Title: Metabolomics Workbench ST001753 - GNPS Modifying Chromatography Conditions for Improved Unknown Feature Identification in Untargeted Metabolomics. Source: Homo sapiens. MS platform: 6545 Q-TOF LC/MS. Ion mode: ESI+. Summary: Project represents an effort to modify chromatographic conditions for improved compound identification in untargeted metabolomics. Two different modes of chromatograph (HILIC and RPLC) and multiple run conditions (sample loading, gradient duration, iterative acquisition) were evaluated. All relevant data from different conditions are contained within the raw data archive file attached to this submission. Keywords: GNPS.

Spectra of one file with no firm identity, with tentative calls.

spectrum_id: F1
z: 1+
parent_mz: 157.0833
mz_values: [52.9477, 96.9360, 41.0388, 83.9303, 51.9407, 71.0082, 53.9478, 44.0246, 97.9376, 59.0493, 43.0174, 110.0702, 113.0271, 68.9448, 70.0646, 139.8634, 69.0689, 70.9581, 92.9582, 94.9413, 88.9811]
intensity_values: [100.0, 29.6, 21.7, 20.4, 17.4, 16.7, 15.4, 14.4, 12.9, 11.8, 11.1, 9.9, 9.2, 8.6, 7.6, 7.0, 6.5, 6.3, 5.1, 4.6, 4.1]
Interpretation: Small ions: 59.0493 C3H7O+.

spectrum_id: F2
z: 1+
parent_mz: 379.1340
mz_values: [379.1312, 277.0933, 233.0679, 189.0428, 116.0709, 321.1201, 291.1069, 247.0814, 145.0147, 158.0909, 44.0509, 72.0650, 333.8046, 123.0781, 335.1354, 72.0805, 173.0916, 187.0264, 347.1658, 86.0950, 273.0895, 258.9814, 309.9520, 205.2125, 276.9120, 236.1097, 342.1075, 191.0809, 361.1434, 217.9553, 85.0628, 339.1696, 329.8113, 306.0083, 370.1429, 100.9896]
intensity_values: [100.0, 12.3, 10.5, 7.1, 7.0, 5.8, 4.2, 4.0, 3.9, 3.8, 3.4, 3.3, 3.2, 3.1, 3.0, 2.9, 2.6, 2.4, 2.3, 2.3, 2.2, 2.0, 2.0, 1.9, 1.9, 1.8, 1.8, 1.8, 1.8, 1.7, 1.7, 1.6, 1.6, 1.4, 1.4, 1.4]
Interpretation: Small ions: 173.0916 C7H13N2O3+, 116.0709 C5H10NO2+, 72.0805 C4H10N+.

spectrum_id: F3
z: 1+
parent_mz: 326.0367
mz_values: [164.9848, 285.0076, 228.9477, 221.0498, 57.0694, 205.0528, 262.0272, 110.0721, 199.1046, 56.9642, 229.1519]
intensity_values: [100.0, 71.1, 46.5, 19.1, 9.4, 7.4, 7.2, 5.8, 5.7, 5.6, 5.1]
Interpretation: Reads as metal adduct ion. Estimated probability 0.56.

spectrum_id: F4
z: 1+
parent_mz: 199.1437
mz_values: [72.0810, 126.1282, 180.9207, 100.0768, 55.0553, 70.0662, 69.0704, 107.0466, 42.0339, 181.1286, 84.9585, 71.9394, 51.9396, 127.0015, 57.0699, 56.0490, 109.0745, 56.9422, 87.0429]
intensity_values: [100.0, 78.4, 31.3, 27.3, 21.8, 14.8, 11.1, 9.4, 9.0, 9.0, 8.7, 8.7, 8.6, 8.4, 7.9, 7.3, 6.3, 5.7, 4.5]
annotation: ["C4H10N+", "C8H16N+", null, null, null, null, "C5H9+", null, "C2H4N+", null, null, null, null, null, "C4H9+", "C3H6N+", null, null, "C4H7O2+"]
Interpretation: Tentative composition C10H19N2O2+. This spectrum alone may not be enough to confirm it. Estimated probability 0.79.
Candidates for C10H18N2O2 [M+H]+, with the chance of each: 3,6-Diisopropylpiperazine-2,5-dione, CC(C)C1NC(=O)C(C(C)C)NC1=O, p=0.19; not listed, p=0.81

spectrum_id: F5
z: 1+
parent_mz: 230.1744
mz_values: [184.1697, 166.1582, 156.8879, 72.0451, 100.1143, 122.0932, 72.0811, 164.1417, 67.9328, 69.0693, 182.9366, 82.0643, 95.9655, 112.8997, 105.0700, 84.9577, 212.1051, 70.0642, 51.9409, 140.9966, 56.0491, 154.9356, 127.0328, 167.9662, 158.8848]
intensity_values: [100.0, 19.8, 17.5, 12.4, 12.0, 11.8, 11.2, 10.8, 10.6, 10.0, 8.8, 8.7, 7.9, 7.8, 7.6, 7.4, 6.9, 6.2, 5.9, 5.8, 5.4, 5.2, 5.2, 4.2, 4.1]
annotation: ["C11H22NO+", "C11H20N+", null, "C3H6NO+", null, null, "C4H10N+", null, null, "C5H9+", null, "C5H8N+", null, null, "C8H9+", null, null, "C4H8N+", null, null, "C3H6N+", null, null, null, null]
Interpretation: C12H24NO3+; most likely C12H23NO3 as [M+H]+. No structure assigned. Likely class: Carboxylic acids and derivatives. Estimated probability 0.80.

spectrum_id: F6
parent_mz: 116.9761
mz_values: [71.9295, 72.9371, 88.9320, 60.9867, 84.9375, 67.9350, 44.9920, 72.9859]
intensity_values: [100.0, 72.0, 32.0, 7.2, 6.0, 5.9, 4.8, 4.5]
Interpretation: Reads as inorganic or metal-containing ion. Estimated probability 0.80.

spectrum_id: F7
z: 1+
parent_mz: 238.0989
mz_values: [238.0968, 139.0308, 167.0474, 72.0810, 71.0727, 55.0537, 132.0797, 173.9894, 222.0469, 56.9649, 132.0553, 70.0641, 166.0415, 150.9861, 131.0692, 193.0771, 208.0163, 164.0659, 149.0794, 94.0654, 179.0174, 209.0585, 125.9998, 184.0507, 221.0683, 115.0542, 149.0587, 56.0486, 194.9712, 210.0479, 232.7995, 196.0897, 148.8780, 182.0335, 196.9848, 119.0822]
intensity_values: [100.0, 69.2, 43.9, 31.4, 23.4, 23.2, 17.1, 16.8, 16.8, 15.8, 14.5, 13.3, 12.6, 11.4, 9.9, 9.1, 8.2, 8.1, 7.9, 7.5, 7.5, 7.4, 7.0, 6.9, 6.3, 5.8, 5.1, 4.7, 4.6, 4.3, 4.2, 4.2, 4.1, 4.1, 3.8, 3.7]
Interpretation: Neutral losses: CH3NO to 193.0771. Small ions: 132.0553 C7H6N3+, 115.0542 C9H7+, 94.0654 C6H8N+, 72.0810 C4H10N+, 55.0537 C4H7+.

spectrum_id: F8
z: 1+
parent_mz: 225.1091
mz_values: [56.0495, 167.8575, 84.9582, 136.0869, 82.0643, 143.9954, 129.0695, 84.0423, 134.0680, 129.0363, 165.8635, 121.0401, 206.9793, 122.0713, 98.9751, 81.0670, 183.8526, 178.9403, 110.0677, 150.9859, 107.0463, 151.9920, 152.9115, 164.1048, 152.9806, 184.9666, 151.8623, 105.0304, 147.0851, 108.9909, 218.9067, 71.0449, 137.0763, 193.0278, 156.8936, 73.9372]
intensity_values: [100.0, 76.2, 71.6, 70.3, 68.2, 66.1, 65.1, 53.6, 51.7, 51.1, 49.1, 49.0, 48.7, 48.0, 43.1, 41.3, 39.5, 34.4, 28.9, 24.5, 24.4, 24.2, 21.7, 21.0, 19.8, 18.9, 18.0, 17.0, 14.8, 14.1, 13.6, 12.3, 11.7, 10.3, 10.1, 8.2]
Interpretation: Small ions: 82.0643 C5H8N+, 56.0495 C3H6N+.

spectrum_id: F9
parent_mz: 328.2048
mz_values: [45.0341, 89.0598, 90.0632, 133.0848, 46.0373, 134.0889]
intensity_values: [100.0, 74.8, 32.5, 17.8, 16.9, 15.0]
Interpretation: Small ions: 89.0598 C4H9O2+, 45.0341 C2H5O+. Often a marker: 89.0598 (polyethylene glycol unit); isomers are possible.

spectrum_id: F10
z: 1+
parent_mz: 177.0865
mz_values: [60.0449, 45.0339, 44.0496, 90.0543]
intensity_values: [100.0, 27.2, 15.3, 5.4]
annotation: ["C2H6NO+", "C2H5O+", "C2H6N+", "C3H8NO2+"]
Interpretation: Tentatively H-ser-ala-oh, CC(NC(=O)C(N)CO)C(=O)O or a related isomer (C6H12N2O4, [M+H]+). Likely class: Carboxylic acids and derivatives. Estimated probability 0.62.
Candidates for C6H12N2O4 [M+H]+, with the chance of each: H-ser-ala-oh, CC(NC(=O)C(N)CO)C(=O)O, p=0.62; not listed, p=0.38

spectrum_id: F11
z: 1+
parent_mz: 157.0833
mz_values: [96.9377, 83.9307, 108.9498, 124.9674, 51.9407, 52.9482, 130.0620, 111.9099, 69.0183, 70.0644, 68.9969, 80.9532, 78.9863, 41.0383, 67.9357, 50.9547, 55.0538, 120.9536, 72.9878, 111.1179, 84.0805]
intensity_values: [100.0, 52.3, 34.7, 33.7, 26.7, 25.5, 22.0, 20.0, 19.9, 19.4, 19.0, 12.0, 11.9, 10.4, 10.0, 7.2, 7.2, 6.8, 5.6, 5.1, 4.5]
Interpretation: No annotation.

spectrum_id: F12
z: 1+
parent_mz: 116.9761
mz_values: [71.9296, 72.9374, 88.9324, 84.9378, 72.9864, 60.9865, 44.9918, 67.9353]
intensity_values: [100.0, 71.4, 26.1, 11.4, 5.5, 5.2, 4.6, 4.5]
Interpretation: Reads as inorganic or metal-containing ion. Estimated probability 0.80.

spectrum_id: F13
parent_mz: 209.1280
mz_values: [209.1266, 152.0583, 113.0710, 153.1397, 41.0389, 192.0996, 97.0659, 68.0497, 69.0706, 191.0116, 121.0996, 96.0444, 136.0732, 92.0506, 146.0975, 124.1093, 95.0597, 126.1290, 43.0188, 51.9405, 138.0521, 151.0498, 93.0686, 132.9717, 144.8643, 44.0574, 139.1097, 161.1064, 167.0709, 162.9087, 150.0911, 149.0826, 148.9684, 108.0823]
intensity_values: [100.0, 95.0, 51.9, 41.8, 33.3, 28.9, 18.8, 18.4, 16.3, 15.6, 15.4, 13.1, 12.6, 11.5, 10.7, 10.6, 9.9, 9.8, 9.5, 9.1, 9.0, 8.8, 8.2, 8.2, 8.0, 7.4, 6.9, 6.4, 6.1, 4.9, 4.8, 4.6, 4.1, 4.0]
annotation: ["C11H17N2O2+ precursor", "C7H8N2O2+•", "C5H9N2O+", null, "C3H5+", null, null, "C4H6N+", "C5H9+", null, null, "C5H6NO+", null, null, null, null, "C5H7N2+", null, null, null, null, "C7H7N2O2+", null, null, null, null, null, "C10H13N2+", null, null, "C9H12NO+", null, null, null]
Interpretation: Tentative composition C11H17N2O2+. Estimated probability 0.80.

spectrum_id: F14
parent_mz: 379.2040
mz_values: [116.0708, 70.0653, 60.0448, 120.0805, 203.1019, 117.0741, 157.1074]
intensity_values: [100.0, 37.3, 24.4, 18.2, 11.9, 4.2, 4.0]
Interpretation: Small ions: 120.0805 C8H10N+, 116.0708 C5H10NO2+, 70.0653 C4H8N+, 60.0448 C2H6NO+. Often a marker: 120.0805 (phenylalanine immonium), 70.0653 (proline immonium); isomers are possible.

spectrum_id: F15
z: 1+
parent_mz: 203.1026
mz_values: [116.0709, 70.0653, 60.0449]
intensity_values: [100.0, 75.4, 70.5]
annotation: ["C5H10NO2+", "C4H8N+", "C2H6NO+"]
Interpretation: Likely Ser-Pro, NC(CO)C(=O)N1CCCC1C(=O)O or a close isomer (C8H14N2O4, [M+H]+). Likely class: Carboxylic acids and derivatives. Estimated probability 0.71.
Candidates for C8H14N2O4 [M+H]+, with the chance of each: Ser-Pro, NC(CO)C(=O)N1CCCC1C(=O)O, p=0.71; not listed, p=0.29
